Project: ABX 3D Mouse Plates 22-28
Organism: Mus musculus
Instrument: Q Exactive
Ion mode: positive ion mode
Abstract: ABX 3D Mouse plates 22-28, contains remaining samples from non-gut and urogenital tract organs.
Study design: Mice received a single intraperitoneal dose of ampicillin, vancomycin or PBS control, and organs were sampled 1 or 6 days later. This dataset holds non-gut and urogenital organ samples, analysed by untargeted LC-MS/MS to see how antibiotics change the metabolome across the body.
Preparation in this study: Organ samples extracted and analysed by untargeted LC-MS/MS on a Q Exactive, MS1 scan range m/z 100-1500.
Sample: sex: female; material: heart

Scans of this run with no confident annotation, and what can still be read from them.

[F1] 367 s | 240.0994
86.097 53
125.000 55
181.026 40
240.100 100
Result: [M]+ of C8H19NO5P; a weak lead is C[N+](C)(C)CCOP(=O)(O)OCCC=O or something close to it. Likely class: Organic phosphoric acids and derivatives.
Fragment ions: 86.097: C5H12N+ (loss of C3H7O5P) | 125.000: C2H6O4P+ (loss of C6H13NO) | 181.026: C5H10O5P+ (loss of C3H9N) | 240.100: C8H19NO5P+ (precursor)
Chance of each structure: Glycero-3-phosphocholine, C[N+](C)(C)CCOP(=O)([O-])OCC(O)CO as [M+H-H2O]+ (30%) | C[N+](C)(C)CCOP(=O)(O)OCCC=O as [M]+ (21%) | C[N+](C)(C)CCOP(=O)([O-])OCC1CO1 as [M+H]+ (6%) | 2-oxopropyl 2-(trimethylazaniumyl)ethyl phosphate, CC(=O)COP(=O)([O-])OCC[N+](C)(C)C as [M]+ (6%) | other (37%)

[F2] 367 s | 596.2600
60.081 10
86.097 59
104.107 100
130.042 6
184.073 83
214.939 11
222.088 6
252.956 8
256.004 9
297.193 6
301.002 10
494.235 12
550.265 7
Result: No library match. Formula: undetermined. Fragments with one fitting formula: 104.107 C5H14NO+, 86.097 C5H12N+, 60.081 C3H10N+.

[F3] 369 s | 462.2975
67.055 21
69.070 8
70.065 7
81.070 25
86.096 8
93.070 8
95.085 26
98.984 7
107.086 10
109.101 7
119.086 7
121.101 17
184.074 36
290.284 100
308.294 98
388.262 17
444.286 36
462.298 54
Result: Probably LPE O-18:3, C23H44NO6P, as [M+H]+.
Fragment ions: 67.055: C5H7+ | 69.070: C5H9+ | 70.065: C4H8N+ | 81.070: C6H9+ | 86.096: C5H12N+ | 93.070: C7H9+ | 95.085: C7H11+ | 98.984: H4O4P+ | 107.086: C8H11+ | 109.101: C8H13+ | 119.086: C9H11+ | 121.101: C9H13+ | 184.074: C5H15NO4P+ | 290.284: C20H36N+ (loss of C3H9O6P) | 308.294: C20H38NO+ (loss of C3H7O5P) | 388.262: C20H39NO4P+ (loss of C3H6O2) | 444.286: C23H43NO5P+ (loss of H2O) | 462.298: C23H45NO6P+ (precursor)

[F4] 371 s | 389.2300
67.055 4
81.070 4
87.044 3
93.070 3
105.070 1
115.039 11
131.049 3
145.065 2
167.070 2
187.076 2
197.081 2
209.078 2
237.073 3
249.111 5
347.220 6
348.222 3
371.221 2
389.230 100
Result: Ion formula probably C21H34NaO5+.
Fragment ions: 67.055: C5H7+ | 81.070: C6H9+ | 87.044: C4H7O2+ | 93.070: C7H9+ | 105.070: C8H9+ | 115.039: C5H7O3+ | 131.049: C9H7O+ | 145.065: C10H9O+ | 167.070: C9H11O3+ | 187.076: C12H11O2+ | 197.081: C10H13O4+ (loss of C11H21NaO) | 209.078: C9H14NaO4+ (loss of C12H20O) | 237.073: C10H14NaO5+ (loss of C11H20) | 249.111: C12H18NaO4+ (loss of C9H16O) | 347.220: C19H32NaO4+ (loss of C2H2O) | 389.230: C21H34NaO5+ (precursor)
Chance of each structure for C21H34O5 [M+Na]+: CC12CCC(O)CC1CCC1C2C(O)CC2(C)C1CCC2(O)C(=O)CO (22%) | CCCCCC(O)C=CC1CC2OCC(O2)C1CC=CCCCC(=O)O (5%) | CCCCCC(O)C=CC1C(O)CC2OC(=CCCCCC(=O)O)CC21 (4%) | other (69%)

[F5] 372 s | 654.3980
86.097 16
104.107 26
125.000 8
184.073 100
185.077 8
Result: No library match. Formula: undetermined. Fragments with one fitting formula: 104.107 C5H14NO+, 86.097 C5H12N+.

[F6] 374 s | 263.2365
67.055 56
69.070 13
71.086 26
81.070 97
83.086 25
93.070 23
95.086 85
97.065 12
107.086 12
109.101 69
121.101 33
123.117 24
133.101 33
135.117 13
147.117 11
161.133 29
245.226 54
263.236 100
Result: Ion formula C18H31O+; adduct and structure open. Likely class: Fatty Acyls.
Fragment ions: 67.055: C5H7+ (loss of C13H24O) | 69.070: C5H9+ (loss of C13H22O) | 71.086: C5H11+ (loss of C13H20O) | 81.070: C6H9+ (loss of C12H22O) | 83.086: C6H11+ (loss of C12H20O) | 93.070: C7H9+ (loss of C11H22O) | 95.086: C7H11+ (loss of C11H20O) | 97.065: C6H9O+ (loss of C12H22) | 107.086: C8H11+ (loss of C10H20O) | 109.101: C8H13+ (loss of C10H18O) | 121.101: C9H13+ (loss of C9H18O) | 123.117: C9H15+ (loss of C9H16O) | 133.101: C10H13+ (loss of C8H18O) | 135.117: C10H15+ (loss of C8H16O) | 147.117: C11H15+ (loss of C7H16O) | 161.133: C12H17+ (loss of C6H14O) | 245.226: C18H29+ (loss of H2O) | 263.236: C18H31O+ (precursor)

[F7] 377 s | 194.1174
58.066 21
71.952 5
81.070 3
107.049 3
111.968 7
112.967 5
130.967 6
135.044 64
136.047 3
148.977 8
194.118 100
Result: [M]+ of C11H16NO2; best candidate, uncertain: (4-carboxyphenyl)methyl-trimethylazanium, C[N+](C)(C)Cc1ccc(C(=O)O)cc1.
Fragment ions: 58.066: C3H8N+ (loss of C8H8O2) | 81.070: C6H9+ (loss of C5H7NO2) | 107.049: C7H7O+ (loss of C4H9NO) | 135.044: C8H7O2+ (loss of C3H9N) | 194.118: C11H16NO2+ (precursor)
Chance of each structure for C11H16NO2 [M]+: (4-carboxyphenyl)methyl-trimethylazanium, C[N+](C)(C)Cc1ccc(C(=O)O)cc1 (51%) | other (49%)

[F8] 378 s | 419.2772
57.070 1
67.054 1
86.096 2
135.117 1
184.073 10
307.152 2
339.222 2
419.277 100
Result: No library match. Formula: undetermined. Fragments with one fitting formula: 135.117 C10H15+, 86.096 C5H12N+, 67.054 C5H7+, 57.070 C4H9+.

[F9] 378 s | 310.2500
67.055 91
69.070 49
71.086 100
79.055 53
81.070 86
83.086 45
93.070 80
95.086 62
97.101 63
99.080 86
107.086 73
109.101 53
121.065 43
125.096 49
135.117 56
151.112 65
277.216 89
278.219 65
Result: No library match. Formula: undetermined. Fragments with one fitting formula: 151.112 C10H15O+, 135.117 C10H15+, 125.096 C8H13O+, 121.065 C8H9O+, 109.101 C8H13+, 107.086 C8H11+, 99.080 C6H11O+, 97.101 C7H13+, 95.086 C7H11+, 93.070 C7H9+, 83.086 C6H11+, 81.070 C6H9+, 79.055 C6H7+, 71.086 C5H11+, 69.070 C5H9+, 67.055 C5H7+.

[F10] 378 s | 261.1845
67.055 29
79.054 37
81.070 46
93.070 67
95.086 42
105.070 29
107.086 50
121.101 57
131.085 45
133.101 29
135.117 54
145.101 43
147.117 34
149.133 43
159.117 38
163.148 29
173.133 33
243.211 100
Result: Ion formula C17H25O2+; adduct and structure open.
Fragment ions: 67.055: C5H7+ (loss of C12H18O2) | 79.054: C6H7+ (loss of C11H18O2) | 81.070: C6H9+ (loss of C11H16O2) | 93.070: C7H9+ (loss of C10H16O2) | 95.086: C7H11+ (loss of C10H14O2) | 105.070: C8H9+ (loss of C9H16O2) | 107.086: C8H11+ (loss of C9H14O2) | 121.101: C9H13+ (loss of C8H12O2) | 131.085: C10H11+ (loss of C7H14O2) | 133.101: C10H13+ (loss of C7H12O2) | 135.117: C10H15+ (loss of C7H10O2) | 145.101: C11H13+ (loss of C6H12O2) | 147.117: C11H15+ (loss of C6H10O2) | 149.133: C11H17+ (loss of C6H8O2) | 159.117: C12H15+ (loss of C5H10O2) | 163.148: C12H19+ (loss of C5H6O2) | 173.133: C13H17+ (loss of C4H8O2)

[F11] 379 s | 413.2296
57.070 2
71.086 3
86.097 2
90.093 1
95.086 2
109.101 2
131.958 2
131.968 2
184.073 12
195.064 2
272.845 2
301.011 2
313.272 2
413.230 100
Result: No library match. Formula: undetermined. Fragments with one fitting formula: 109.101 C8H13+, 95.086 C7H11+, 86.097 C5H12N+, 71.086 C5H11+, 57.070 C4H9+.

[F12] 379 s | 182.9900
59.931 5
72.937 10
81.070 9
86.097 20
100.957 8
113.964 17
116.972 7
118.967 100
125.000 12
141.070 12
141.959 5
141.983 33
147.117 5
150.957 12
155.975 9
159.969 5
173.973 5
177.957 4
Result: Reads as inorganic or metal-containing ion.

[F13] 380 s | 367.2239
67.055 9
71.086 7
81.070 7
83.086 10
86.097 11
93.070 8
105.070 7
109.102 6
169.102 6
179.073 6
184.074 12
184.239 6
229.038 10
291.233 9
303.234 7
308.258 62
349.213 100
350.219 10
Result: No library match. Formula: undetermined. Mass differences fit H2O to 349.213. Fragments with one fitting formula: 169.102 C13H13+, 109.102 C8H13+, 105.070 C8H9+, 93.070 C7H9+, 86.097 C5H12N+, 83.086 C6H11+, 81.070 C6H9+, 71.086 C5H11+, 67.055 C5H7+.

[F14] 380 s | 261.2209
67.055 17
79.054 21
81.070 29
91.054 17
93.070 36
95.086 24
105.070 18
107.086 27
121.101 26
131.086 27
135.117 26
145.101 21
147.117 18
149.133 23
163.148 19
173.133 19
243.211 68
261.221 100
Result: Tentatively the lipid FA 18:3 (C18H30O2, [M+H-H2O]+).
Fragment ions: 67.055: C5H7+ (loss of C13H22O) | 79.054: C6H7+ (loss of C12H22O) | 81.070: C6H9+ (loss of C12H20O) | 91.054: C7H7+ (loss of C11H22O) | 93.070: C7H9+ (loss of C11H20O) | 95.086: C7H11+ (loss of C11H18O) | 105.070: C8H9+ (loss of C10H20O) | 107.086: C8H11+ (loss of C10H18O) | 121.101: C9H13+ (loss of C9H16O) | 131.086: C10H11+ (loss of C8H18O) | 135.117: C10H15+ (loss of C8H14O) | 145.101: C11H13+ (loss of C7H16O) | 147.117: C11H15+ (loss of C7H14O) | 149.133: C11H17+ (loss of C7H12O) | 163.148: C12H19+ (loss of C6H10O) | 173.133: C13H17+ (loss of C5H12O) | 243.211: C18H27+ (loss of H2O) | 261.221: C18H29O+ (precursor)

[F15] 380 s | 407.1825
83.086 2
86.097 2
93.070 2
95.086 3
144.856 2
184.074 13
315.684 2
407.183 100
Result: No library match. Formula: undetermined. Fragments with one fitting formula: 95.086 C7H11+, 93.070 C7H9+, 86.097 C5H12N+, 83.086 C6H11+.
